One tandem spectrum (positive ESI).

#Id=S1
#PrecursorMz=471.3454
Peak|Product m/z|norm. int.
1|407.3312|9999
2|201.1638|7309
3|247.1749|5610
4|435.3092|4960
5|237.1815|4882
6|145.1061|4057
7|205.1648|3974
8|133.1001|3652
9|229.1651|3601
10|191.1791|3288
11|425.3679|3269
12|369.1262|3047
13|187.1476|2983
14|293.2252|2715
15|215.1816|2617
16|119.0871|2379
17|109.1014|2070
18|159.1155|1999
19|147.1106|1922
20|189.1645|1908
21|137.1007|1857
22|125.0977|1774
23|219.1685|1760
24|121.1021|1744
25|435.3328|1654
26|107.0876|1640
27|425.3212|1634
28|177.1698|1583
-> Losses from the precursor: CH2O2 + H2O to 407.3312. Small ions: 121.1021 C9H13+, 119.0871 C9H11+, 109.1014 C8H13+. RT = 6.9 min

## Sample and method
Source given for the study: unidentified soil organisms
MS platform: TripleTOF 5600
Study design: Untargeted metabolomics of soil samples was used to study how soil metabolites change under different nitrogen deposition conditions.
Material: soil
Method: positive mode, TripleTOF 5600
Study: Nitrogen deposition soil samples
Repository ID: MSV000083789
